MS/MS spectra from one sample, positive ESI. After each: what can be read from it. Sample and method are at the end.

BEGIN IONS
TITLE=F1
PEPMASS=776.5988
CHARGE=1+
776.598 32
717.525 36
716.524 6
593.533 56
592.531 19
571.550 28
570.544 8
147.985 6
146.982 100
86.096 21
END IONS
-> Neutral losses: C3H9N to 717.525. Small ions: 86.096 C5H12N+. Observed at 11.8 min. Collision energy 30.

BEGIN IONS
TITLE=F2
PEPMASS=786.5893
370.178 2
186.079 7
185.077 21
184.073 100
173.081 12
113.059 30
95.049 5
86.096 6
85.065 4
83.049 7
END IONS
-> Small ions: 173.081 C8H13O4+, 113.059 C6H9O2+, 95.049 C6H7O+, 86.096 C5H12N+, 83.049 C5H7O+. The spectrum may be mixed. Observed at 12.5 min. Collision energy 30.

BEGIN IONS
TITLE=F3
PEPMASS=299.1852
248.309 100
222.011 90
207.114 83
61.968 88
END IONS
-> Best ion formula, uncertain: C16H27O5+. This ion alone may not settle the call. Some main peaks are unassigned, so the spectrum may be mixed. The spectrum may be mixed. Observed at 11.4 min. Collision energy 30.

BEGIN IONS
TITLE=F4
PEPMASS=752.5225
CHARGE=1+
611.501 100 C40H67O4+
327.289 55 C20H39O3+
184.073 26 C5H15NO4P+
152.485 20
END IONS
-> Ion formula C42H75NO8P+; adduct and structure open. Class: Glycerophospholipids. (p = 0.99). Observed at 11.6 min. Collision energy 30.

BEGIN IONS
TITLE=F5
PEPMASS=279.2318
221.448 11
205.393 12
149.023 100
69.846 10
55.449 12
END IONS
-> Best ion formula, uncertain: C18H31O2+. This ion alone may not settle the call. Some main peaks are unassigned, so the spectrum may be mixed. The spectrum may be mixed. Observed at 12.1 min. Collision energy 30.

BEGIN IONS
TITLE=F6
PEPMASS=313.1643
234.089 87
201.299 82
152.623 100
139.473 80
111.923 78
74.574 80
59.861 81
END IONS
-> Best ion formula, uncertain: C16H25O6+. This ion alone may not settle the call. Some main peaks are unassigned, so the spectrum may be mixed. The spectrum may be mixed. Observed at 11.4 min. Collision energy 30.

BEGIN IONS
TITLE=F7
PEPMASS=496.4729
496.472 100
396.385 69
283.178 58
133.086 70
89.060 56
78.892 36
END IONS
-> Best ion formula, uncertain: C31H62NO3+. This scan alone may not settle the call. Observed at 12.1 min. Collision energy 30.

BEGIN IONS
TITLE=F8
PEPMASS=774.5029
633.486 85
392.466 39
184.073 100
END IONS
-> Ion formula C42H74NNaO8P+; adduct and structure open. Class: Glycerophospholipids. This scan alone may not settle the call. (p = 0.93). Observed at 11.4 min. Collision energy 30.

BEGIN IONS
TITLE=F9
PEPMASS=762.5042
719.459 6 C39H69NaO8P+
628.204 3
621.488 20 C37H68NO4P+•
187.081 6
186.078 34
185.076 38
184.073 100
164.009 14 C2H8NNaO4P+
120.966 8
86.096 5 C5H12N+
END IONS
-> Best ion formula, uncertain: C41H74NNaO8P+. Class: Glycerophospholipids. (p = 0.74) The spectrum may be mixed. Observed at 11.7 min. Collision energy 30.

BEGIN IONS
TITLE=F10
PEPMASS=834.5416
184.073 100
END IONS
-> Best ion formula, uncertain: C45H82KNO8P+. The spectrum may be mixed. Observed at 11.3 min. Collision energy 30.

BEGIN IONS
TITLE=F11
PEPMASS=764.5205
721.476 8 C39H71NaO8P+
623.504 15 C37H70NO4P+•
601.517 6
201.771 3
185.077 8
184.073 100
184.052 6
164.008 9 C2H8NNaO4P+
120.966 6
104.018 3
END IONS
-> Best ion formula, uncertain: C41H76NNaO8P+. Class: Glycerophospholipids. (p = 0.58) The spectrum may be mixed. Observed at 12.8 min. Collision energy 30.

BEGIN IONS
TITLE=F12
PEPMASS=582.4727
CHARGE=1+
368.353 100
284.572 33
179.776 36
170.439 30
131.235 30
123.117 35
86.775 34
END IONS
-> Best ion formula, uncertain: C34H64NO6+. Some main peaks are unassigned, so the spectrum may be mixed. Observed at 12.1 min. Collision energy 30.

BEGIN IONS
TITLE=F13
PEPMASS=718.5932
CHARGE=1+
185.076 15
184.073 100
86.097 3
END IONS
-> A weak lead: SM 35:1;O2, C40H81N2O6P, [M+H]+. What was isolated is the M+1 isotope of that ion. (p = 0.70). Observed at 11.3 min. Collision energy 30.

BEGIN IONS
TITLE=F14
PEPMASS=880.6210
625.519 53
341.305 20 C21H41O3+
184.073 100
149.083 5
143.921 7
109.101 8 C8H13+
96.085 6
END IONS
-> A weak lead: PC 40:2, C48H92NO8P, [M+K]+. This ion alone may not settle the call. (p = 0.55) The spectrum may be mixed. Observed at 12.2 min. Collision energy 30.

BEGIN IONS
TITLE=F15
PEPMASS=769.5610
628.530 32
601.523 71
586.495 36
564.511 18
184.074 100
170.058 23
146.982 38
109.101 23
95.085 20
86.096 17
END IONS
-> Small ions: 95.085 C7H11+, 86.096 C5H12N+. Observed at 11.7 min. Collision energy 30.

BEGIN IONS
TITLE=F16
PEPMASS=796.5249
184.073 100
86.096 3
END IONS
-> Likely the lipid PC 34:2 (C42H80NO8P, [M+K]+). This ion alone may not settle the call. (p = 0.82) The spectrum may be mixed. Observed at 11.6 min. Collision energy 30.

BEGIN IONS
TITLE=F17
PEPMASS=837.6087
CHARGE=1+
554.275 7
186.078 15
185.077 32
184.073 100 C5H15NO4P+
157.868 7
END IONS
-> Best ion formula, uncertain: C47H86N2O8P+. This ion alone may not settle the call. (p = 0.56). Observed at 11.5 min. Collision energy 30.

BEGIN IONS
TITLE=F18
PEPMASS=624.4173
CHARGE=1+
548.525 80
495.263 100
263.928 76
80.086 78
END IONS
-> Best ion formula, uncertain: C38H59NO4P+. This ion alone may not settle the call. Some main peaks are unassigned, so the spectrum may be mixed. Observed at 11.3 min. Collision energy 30.

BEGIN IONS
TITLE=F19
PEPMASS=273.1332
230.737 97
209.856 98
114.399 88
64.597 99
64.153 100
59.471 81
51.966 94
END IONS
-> Best ion formula, uncertain: C13H21O6+. This ion alone may not settle the call. Some main peaks are unassigned, so the spectrum may be mixed. Observed at 12.4 min. Collision energy 30.

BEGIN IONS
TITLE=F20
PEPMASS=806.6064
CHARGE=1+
400.576 3
191.273 3
184.073 100 C5H15NO4P+
86.096 5 C5H12N+
END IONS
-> Best ion formula, uncertain: C47H85NO7P+. Observed at 12.8 min. Collision energy 30.

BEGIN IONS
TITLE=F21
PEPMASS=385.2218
257.309 67
128.855 66
109.065 94 C7H9O+
97.065 100 C6H9O+
END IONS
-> Best ion formula, uncertain: C20H33O7+. (p = 0.72) The spectrum may be mixed. Observed at 12.1 min. Collision energy 30.

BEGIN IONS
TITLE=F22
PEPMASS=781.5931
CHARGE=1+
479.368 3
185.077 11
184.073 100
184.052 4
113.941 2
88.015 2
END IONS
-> Best ion formula, uncertain: C45H83NO7P+. Observed at 12.1 min. Collision energy 30.

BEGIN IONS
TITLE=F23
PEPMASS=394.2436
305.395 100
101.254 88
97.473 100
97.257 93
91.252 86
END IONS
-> Best ion formula, uncertain: C18H36NO8+. This ion alone may not settle the call. Some main peaks are unassigned, so the spectrum may be mixed. Observed at 12.1 min. Collision energy 30.

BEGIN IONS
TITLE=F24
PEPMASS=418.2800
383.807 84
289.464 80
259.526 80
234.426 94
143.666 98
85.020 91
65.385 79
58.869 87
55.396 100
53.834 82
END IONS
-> Best ion formula, uncertain: C21H40NO7+. This ion alone may not settle the call. Some main peaks are unassigned, so the spectrum may be mixed. The spectrum may be mixed. Observed at 11.3 min. Collision energy 30.

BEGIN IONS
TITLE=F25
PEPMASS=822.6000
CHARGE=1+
184.073 100 C5H15NO4P+
86.096 3
END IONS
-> Likely formula C47H84NO8P ([M+H]+, ion C47H85NO8P+). Class: Glycerophospholipids. (p = 0.90). Observed at 12.1 min. Collision energy 30.

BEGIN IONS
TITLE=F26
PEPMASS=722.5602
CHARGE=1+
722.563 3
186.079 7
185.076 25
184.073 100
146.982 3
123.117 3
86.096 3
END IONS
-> [M+H]+ of PC 31:0, C39H78NO8P. What was isolated is the M+2 isotope of that ion. (p = 0.92). Observed at 11.3 min. Collision energy 30.

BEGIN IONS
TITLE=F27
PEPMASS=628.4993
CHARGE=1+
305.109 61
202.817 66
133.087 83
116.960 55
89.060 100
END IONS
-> Likely formula C32H66O10 ([M+NH4]+, ion C32H70NO10+). Observed at 11.6 min. Collision energy 30.

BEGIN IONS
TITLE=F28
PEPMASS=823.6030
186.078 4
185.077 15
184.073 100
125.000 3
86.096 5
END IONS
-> Best ion formula, uncertain: C47H85NO8P+. Observed at 11.3 min. Collision energy 30.

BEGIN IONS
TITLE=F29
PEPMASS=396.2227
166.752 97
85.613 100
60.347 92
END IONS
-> Best ion formula, uncertain: C17H34NO9+. This ion alone may not settle the call. Some main peaks are unassigned, so the spectrum may be mixed. Observed at 12.4 min. Collision energy 30.

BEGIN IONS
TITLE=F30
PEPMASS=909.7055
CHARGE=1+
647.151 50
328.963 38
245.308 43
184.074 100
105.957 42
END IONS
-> Best ion formula, uncertain: C52H98N2O8P+. This scan alone may not settle the call. Some main peaks are unassigned, so the spectrum may be mixed. Observed at 12.8 min. Collision energy 30.

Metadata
Sample origin: Caenorhabditis elegans
Mass spectrometer: Thermo Orbitrap ID-X Tribrid
Sample: medium: NGM plates with OP50, 51 mM NaCl; time: day 1 adult; method: positive mode lipidomics, C18; material: whole worms (day 1 adults); genotype: osm-8(dr170) ptr-23(dr180) double mutant; chromatography: Reversed phase; Thermo Accucore Vanquish C18+ UHPLC (100 x 2.1mm, 1.5um)
Study: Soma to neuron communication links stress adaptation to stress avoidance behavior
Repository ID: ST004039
